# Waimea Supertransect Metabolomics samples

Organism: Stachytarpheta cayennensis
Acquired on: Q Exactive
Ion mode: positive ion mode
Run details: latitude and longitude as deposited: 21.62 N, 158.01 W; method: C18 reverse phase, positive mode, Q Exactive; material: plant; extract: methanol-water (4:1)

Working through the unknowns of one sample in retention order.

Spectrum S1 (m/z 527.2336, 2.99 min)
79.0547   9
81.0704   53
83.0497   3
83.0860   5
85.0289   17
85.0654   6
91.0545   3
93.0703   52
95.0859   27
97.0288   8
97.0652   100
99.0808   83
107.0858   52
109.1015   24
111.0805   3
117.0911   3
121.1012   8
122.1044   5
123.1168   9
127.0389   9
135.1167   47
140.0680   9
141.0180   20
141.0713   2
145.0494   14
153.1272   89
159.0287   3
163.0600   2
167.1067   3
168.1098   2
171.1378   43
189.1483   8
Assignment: Tentative formulas, best first: C22H39O14+ (score 0.72, explains 97%); C33H36O4P+ (score 0.11, explains 97%). The first would be C22H38O14 as [M+H]+. If C22H39O14+: assigned ions: 189.1483 C10H21O3+, 171.1378 C10H19O2+, 153.1272 C10H17O+, 145.0494 C6H9O4+, 141.0180 C6H5O4+, 135.1167 C10H15+, 127.0389 C6H7O3+, 123.1168 C9H15+, 121.1012 C9H13+, 109.1015 C8H13+, 107.0858 C8H11+, 99.0808 C6H11O+, 97.0652 C6H9O+, 97.0288 C5H5O2+, 95.0859 C7H11+, 93.0703 C7H9+, 85.0654 C5H9O+, 85.0289 C4H5O2+, 83.0860 C6H11+, 81.0704 C6H9+, 79.0547 C6H7+. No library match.

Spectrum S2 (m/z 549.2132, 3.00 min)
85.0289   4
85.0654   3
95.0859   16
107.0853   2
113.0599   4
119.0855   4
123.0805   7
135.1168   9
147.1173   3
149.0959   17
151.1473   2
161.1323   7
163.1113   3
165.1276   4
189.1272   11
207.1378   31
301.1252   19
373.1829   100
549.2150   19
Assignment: Ion formula probably C22H38NaO14+. Another ion of the same compound would help confirm this. Confidence 0.67.
Annotated peaks: 85.0289 C4H5O2+; 95.0859 C7H11+; 113.0599 C6H9O2+; 119.0855 C9H11+; 123.0805 C8H11O+; 135.1168 C10H15+; 149.0959 C10H13O+; 161.1323 C12H17+; 165.1276 C11H17O+; 189.1272 C13H17O+; 207.1378 C13H19O2+; 301.1252 C12H22NaO7+; 373.1829 C16H30NaO8+; 549.2150 C22H38NaO14+ (precursor)

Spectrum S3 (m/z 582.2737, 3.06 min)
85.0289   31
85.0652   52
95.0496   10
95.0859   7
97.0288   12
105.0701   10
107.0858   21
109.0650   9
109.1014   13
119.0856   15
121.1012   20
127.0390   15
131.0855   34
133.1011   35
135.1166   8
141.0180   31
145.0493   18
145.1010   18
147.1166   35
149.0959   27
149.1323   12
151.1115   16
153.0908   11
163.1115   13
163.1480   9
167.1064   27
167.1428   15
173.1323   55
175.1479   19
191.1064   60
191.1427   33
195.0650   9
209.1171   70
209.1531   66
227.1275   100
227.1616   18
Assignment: C25H44NO14+; most likely C25H40O14 as [M+NH4]+. No structure assigned. This scan alone may not settle the call. Confidence 0.79.
Annotated peaks: 85.0289 C4H5O2+; 85.0652 C5H9O+; 95.0496 C6H7O+; 95.0859 C7H11+; 97.0288 C5H5O2+; 105.0701 C8H9+; 107.0858 C8H11+; 109.0650 C7H9O+; 109.1014 C8H13+; 119.0856 C9H11+; 121.1012 C9H13+; 127.0390 C6H7O3+; 131.0855 C10H11+; 133.1011 C10H13+; 135.1166 C10H15+; 141.0180 C6H5O4+; 145.0493 C6H9O4+; 145.1010 C11H13+; 147.1166 C11H15+; 149.0959 C10H13O+; 149.1323 C11H17+; 151.1115 C10H15O+; 153.0908 C9H13O2+; 163.1115 C11H15O+; 163.1480 C12H19+; 167.1064 C10H15O2+; 167.1428 C11H19O+; 173.1323 C13H17+; 175.1479 C13H19+; 191.1064 C12H15O2+; 191.1427 C13H19O+; 195.0650 C10H11O4+; 209.1171 C12H17O3+; 209.1531 C13H21O2+; 227.1275 C12H19O4+

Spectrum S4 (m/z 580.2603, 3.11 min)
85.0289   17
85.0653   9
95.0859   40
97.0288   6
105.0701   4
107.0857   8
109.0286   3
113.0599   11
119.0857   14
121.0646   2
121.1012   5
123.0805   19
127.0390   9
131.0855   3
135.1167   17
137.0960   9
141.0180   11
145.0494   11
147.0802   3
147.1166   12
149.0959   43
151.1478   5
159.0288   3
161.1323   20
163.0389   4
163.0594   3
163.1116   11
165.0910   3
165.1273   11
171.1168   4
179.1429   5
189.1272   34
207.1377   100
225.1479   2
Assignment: Tentative formulas, best first: C25H42NO14+ (score 0.56, explains 100%); C26H46NO9S2+ (score 0.25, explains 100%). The first would be C25H38O14 as [M+NH4]+. If C25H42NO14+: fragment formulas: 207.1377 C13H19O2+, 189.1272 C13H17O+, 179.1429 C12H19O+, 165.1273 C11H17O+, 163.1116 C11H15O+, 161.1323 C12H17+, 151.1478 C11H19+, 149.0959 C10H13O+, 147.1166 C11H15+, 145.0494 C6H9O4+, 141.0180 C6H5O4+, 137.0960 C9H13O+, 135.1167 C10H15+, 127.0390 C6H7O3+, 123.0805 C8H11O+, 121.1012 C9H13+, 119.0857 C9H11+, 113.0599 C6H9O2+, 107.0857 C8H11+, 105.0701 C8H9+, 97.0288 C5H5O2+, 95.0859 C7H11+, 85.0653 C5H9O+, 85.0289 C4H5O2+. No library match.

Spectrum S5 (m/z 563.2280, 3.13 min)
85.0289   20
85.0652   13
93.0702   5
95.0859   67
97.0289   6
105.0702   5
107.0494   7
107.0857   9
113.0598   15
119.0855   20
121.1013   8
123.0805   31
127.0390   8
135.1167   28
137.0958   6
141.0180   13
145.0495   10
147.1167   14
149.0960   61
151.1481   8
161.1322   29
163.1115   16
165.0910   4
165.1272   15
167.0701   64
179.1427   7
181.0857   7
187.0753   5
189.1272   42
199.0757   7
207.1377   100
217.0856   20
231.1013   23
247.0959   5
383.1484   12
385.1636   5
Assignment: Fragments with one fitting formula: 165.1272 C11H17O+, 163.1115 C11H15O+, 161.1322 C12H17+, 151.1481 C11H19+, 149.0960 C10H13O+, 147.1167 C11H15+, 145.0495 C6H9O4+, 137.0958 C9H13O+, 135.1167 C10H15+, 127.0390 C6H7O3+, 123.0805 C8H11O+, 121.1013 C9H13+, 119.0855 C9H11+, 113.0598 C6H9O2+, 107.0857 C8H11+, 107.0494 C7H7O+, 105.0702 C8H9+, 97.0289 C5H5O2+, 95.0859 C7H11+, 85.0652 C5H9O+, 85.0289 C4H5O2+. Tentative formulas, best first: C32H35O9+ (score 0.23, explains 100%); C20H39N2O16+ (score 0.18, explains 97%). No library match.

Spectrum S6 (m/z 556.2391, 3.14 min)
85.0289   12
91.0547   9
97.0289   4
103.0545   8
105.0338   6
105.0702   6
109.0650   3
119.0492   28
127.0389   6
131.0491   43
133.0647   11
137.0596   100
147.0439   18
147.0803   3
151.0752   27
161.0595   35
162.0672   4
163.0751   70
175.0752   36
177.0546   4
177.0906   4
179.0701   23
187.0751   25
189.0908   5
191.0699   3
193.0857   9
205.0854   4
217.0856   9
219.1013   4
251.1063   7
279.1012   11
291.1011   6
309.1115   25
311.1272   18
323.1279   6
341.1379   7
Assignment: [M+NH4]+ of C26H34O12; a weak lead is COc1cc(C(OC2OC(CO)C(O)C(O)C2O)C(CO)Oc2ccc(C=CCO)cc2OC)ccc1O or something close to it. Confidence 0.53.
Annotated peaks: 85.0289 C4H5O2+; 91.0547 C7H7+; 97.0289 C5H5O2+; 103.0545 C8H7+; 105.0338 C7H5O+; 105.0702 C8H9+; 119.0492 C8H7O+; 127.0389 C6H7O3+; 131.0491 C9H7O+; 133.0647 C9H9O+; 137.0596 C8H9O2+; 147.0439 C9H7O2+; 151.0752 C9H11O2+; 161.0595 C10H9O2+; 163.0751 C10H11O2+; 175.0752 C11H11O2+; 177.0546 C10H9O3+; 179.0701 C10H11O3+; 187.0751 C12H11O2+; 189.0908 C12H13O2+; 193.0857 C11H13O3+; 217.0856 C13H13O3+; 219.1013 C13H15O3+; 251.1063 C17H15O2+; 279.1012 C18H15O3+; 291.1011 C19H15O3+
Ranked candidates for C26H34O12 [M+NH4]+: Citrusin A, COc1cc(C=CCO)ccc1OC(CO)C(O)c1ccc(OC2OC(CO)C(O)C(O)C2O)c(OC)c1: 0.30; COc1ccc(C(OC2OC(CO)C(O)C(O)C2O)C(CO)Oc2ccc(C=CCO)cc2OC)cc1O: 0.13; COc1cc(C(OC2OC(CO)C(O)C(O)C2O)C(CO)Oc2ccc(C=CCO)cc2OC)ccc1O: 0.11; COc1cc(C(O)C(CO)Oc2ccc(C=CCOC3OC(CO)C(O)C(O)C3O)cc2OC)ccc1O: 0.07; COc1cc(C(O)C(COC2OC(CO)C(O)C(O)C2O)Oc2ccc(C=CCO)cc2OC)ccc1O: 0.07; not listed: 0.32

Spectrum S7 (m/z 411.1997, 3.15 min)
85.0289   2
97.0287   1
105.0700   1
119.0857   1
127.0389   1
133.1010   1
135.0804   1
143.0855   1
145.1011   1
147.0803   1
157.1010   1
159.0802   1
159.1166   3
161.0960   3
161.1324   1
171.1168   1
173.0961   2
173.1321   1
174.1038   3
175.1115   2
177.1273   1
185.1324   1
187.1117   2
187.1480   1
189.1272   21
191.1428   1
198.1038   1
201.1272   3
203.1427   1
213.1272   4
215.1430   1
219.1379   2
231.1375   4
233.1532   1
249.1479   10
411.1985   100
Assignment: Precursor loses C6H10O5 to 249.1479, C6H12O6 to 231.1375. Fragments with one fitting formula: 171.1168 C13H15+, 161.1324 C12H17+, 159.1166 C12H15+, 135.0804 C9H11O+, 119.0857 C9H11+, 85.0289 C4H5O2+. No confident formula. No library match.

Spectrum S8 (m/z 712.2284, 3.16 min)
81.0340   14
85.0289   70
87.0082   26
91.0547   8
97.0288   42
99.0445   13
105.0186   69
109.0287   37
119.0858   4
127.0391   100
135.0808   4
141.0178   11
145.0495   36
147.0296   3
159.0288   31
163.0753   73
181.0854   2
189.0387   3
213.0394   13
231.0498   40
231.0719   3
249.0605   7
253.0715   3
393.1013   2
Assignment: C28H42NO20+; most likely C28H38O20 as [M+NH4]+. No structure assigned. Confidence 0.88.
Annotated peaks: 81.0340 C5H5O+; 85.0289 C4H5O2+; 87.0082 C3H3O3+; 91.0547 C7H7+; 97.0288 C5H5O2+; 99.0445 C5H7O2+; 105.0186 C3H5O4+; 109.0287 C6H5O2+; 119.0858 C9H11+; 127.0391 C6H7O3+; 141.0178 C6H5O4+; 145.0495 C6H9O4+; 159.0288 C6H7O5+; 163.0753 C10H11O2+; 213.0394 C9H9O6+; 231.0498 C9H11O7+; 249.0605 C9H13O8+

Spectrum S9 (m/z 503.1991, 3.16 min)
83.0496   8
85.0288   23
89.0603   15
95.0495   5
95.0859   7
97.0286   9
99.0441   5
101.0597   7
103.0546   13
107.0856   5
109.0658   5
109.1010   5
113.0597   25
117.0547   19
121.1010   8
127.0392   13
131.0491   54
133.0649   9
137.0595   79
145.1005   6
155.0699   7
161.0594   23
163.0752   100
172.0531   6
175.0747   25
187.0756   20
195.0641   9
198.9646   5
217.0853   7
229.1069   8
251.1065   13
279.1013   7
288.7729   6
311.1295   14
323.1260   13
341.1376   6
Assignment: Fragments with one fitting formula: 127.0392 C6H7O3+, 121.1010 C9H13+, 117.0547 C5H9O3+, 113.0597 C6H9O2+, 109.1010 C8H13+, 103.0546 C8H7+, 101.0597 C5H9O2+, 99.0441 C5H7O2+, 97.0286 C5H5O2+, 95.0859 C7H11+, 95.0495 C6H7O+, 89.0603 C4H9O2+, 85.0288 C4H5O2+, 83.0496 C5H7O+. No confident formula. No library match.

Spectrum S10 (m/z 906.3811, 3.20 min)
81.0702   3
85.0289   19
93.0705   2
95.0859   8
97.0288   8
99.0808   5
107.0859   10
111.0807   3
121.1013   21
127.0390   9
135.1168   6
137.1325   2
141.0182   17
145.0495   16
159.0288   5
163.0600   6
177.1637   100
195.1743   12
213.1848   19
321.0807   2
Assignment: Fragments with one fitting formula: 163.0600 C6H11O5+, 159.0288 C6H7O5+, 145.0495 C6H9O4+, 141.0182 C6H5O4+, 135.1168 C10H15+, 127.0390 C6H7O3+, 121.1013 C9H13+, 107.0859 C8H11+, 97.0288 C5H5O2+, 95.0859 C7H11+, 85.0289 C4H5O2+. No confident formula. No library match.

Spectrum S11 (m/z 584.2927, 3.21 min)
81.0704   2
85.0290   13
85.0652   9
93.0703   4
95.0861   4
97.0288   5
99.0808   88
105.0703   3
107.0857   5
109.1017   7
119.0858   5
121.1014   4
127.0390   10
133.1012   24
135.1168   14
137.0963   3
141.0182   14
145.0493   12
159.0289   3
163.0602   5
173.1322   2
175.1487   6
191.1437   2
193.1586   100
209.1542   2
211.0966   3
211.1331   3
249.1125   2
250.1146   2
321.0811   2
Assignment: Fragments with one fitting formula: 141.0182 C6H5O4+, 135.1168 C10H15+, 133.1012 C10H13+, 127.0390 C6H7O3+, 109.1017 C8H13+, 107.0857 C8H11+, 99.0808 C6H11O+, 85.0652 C5H9O+, 85.0290 C4H5O2+. No confident formula. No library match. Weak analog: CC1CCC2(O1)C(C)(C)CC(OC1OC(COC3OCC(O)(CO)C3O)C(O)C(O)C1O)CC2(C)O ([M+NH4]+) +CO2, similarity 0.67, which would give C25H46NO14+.

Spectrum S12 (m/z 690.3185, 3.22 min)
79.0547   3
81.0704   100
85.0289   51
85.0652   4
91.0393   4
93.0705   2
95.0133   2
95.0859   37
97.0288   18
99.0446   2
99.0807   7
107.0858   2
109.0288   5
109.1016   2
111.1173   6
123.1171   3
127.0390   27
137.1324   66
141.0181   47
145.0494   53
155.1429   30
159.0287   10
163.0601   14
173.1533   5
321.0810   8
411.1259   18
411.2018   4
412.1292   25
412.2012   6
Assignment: Ion formula probably C28H52NO18+. Confidence 0.79.
Annotated peaks: 81.0704 C6H9+; 85.0289 C4H5O2+; 85.0652 C5H9O+; 95.0859 C7H11+; 97.0288 C5H5O2+; 99.0807 C6H11O+; 109.0288 C6H5O2+; 111.1173 C8H15+; 127.0390 C6H7O3+; 137.1324 C10H17+; 141.0181 C6H5O4+; 145.0494 C6H9O4+; 155.1429 C10H19O+; 159.0287 C6H7O5+; 163.0601 C6H11O5+; 173.1533 C10H21O2+; 321.0810 C12H17O10+; 412.1292 C11H26NO15+

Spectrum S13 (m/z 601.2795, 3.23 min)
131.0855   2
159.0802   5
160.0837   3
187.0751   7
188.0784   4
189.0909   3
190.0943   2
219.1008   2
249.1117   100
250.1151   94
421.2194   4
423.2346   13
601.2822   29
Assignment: Ion formula probably C27H46NaO13+. Confidence 0.66.
Annotated peaks: 159.0802 C11H11O+; 187.0751 C12H11O2+; 249.1117 C14H17O4+; 423.2346 C21H36NaO7+; 601.2822 C27H46NaO13+ (precursor)

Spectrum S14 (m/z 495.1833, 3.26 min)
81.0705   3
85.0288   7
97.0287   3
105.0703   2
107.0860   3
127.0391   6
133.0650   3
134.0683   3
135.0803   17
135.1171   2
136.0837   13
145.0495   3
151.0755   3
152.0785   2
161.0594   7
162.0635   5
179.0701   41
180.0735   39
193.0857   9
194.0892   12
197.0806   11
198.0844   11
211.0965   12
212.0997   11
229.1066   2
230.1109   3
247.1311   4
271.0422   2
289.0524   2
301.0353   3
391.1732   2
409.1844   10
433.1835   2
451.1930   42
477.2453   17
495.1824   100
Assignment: C22H32NaO11+; most likely C22H32O11 as [M+Na]+. No structure assigned. This scan alone may not settle the call. Confidence 0.89.
Annotated peaks: 81.0705 C6H9+; 85.0288 C4H5O2+; 97.0287 C5H5O2+; 105.0703 C8H9+; 107.0860 C8H11+; 127.0391 C6H7O3+; 133.0650 C9H9O+; 135.0803 C9H11O+; 135.1171 C10H15+; 145.0495 C6H9O4+; 151.0755 C9H11O2+; 161.0594 C10H9O2+; 179.0701 C10H11O3+; 193.0857 C11H13O3+; 197.0806 C10H13O4+; 211.0965 C11H15O4+; 229.1066 C11H17O5+; 247.1311 C13H20NaO3+; 271.0422 C9H12NaO8+; 289.0524 C9H14NaO9+; 391.1732 C19H28NaO7+; 409.1844 C19H30NaO8+ loss of C3H2O3; 433.1835 C21H30NaO8+ loss of CH2O3; 451.1930 C21H32NaO9+ loss of CO2; 495.1824 C22H32NaO11+ (precursor)

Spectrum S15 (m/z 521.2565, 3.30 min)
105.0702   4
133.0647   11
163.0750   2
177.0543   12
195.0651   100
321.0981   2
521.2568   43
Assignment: Tentative formulas, best first: C28H41O7S+ (score 0.72, explains 96%). The first would be C28H40O7S as [M+H]+. If C28H41O7S+: assigned ions: 195.0651 C10H11O4+, 177.0543 C10H9O3+, 133.0647 C9H9O+. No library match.

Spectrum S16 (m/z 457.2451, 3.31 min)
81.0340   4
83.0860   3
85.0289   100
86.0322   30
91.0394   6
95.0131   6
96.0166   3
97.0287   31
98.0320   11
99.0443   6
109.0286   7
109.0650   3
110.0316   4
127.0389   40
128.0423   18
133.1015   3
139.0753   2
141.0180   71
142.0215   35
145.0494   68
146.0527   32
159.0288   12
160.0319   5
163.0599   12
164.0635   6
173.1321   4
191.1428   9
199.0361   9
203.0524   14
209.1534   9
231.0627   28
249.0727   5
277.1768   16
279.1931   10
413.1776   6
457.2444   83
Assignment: Fragments with one fitting formula: 159.0288 C6H7O5+, 127.0389 C6H7O3+, 109.0286 C6H5O2+, 99.0443 C5H7O2+, 97.0287 C5H5O2+, 95.0131 C5H3O2+, 91.0394 C3H7O3+, 85.0289 C4H5O2+. No confident formula. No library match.
